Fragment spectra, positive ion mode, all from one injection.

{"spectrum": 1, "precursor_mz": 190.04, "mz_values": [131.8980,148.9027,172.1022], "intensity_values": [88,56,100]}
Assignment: Reads as inorganic or metal-containing ion. A better scan would help confirm this. Confidence 0.78. tR 13.0 min.

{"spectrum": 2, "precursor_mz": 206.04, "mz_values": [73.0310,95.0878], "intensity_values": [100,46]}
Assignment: Reads as siloxane background ion. A better scan would help confirm this. Confidence 0.93. tR 13.0 min.

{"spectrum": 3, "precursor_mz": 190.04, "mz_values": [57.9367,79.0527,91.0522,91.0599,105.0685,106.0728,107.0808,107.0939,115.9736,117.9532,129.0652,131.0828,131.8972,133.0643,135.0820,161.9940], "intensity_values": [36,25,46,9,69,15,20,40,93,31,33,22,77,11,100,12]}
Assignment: Reads as inorganic or metal-containing ion. A better scan would help confirm this. Confidence 0.78. tR 13.1 min.

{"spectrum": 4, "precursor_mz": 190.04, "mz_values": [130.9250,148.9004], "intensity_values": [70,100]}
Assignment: Reads as inorganic or metal-containing ion. A better scan would help confirm this. Confidence 0.78. tR 13.1 min.

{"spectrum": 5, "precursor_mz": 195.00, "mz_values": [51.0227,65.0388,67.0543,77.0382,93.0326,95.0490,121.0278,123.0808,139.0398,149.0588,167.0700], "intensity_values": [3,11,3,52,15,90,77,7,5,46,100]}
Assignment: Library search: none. Formula: undetermined. tR 13.2 min.

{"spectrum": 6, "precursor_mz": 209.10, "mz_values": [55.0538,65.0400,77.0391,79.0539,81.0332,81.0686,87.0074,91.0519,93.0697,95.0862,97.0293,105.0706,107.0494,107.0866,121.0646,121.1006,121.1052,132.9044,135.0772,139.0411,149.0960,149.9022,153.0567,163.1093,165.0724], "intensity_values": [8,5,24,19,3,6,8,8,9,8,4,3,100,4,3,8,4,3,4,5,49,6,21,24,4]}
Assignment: Reads as inorganic or metal-containing ion. A better scan would help confirm this. Confidence 0.78. tR 13.2 min.

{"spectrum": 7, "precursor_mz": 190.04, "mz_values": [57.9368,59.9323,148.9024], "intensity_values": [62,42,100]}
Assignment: Reads as inorganic or metal-containing ion. A better scan would help confirm this. Confidence 0.78. tR 13.2 min.

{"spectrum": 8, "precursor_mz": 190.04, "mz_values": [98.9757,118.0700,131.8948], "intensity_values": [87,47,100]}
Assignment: Reads as inorganic or metal-containing ion. A better scan would help confirm this. Confidence 0.78. tR 13.3 min.

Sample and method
Organism or sample type: Mus musculus
Acquired on: ABI Sciex 5600 TripleTOF
Preparation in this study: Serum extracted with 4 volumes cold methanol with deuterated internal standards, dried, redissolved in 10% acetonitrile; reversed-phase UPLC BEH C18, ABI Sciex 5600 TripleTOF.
Treatment: none (chow diet)
Genotype: Ahr heterozygous (Ahr+/-)
Material: serum
Run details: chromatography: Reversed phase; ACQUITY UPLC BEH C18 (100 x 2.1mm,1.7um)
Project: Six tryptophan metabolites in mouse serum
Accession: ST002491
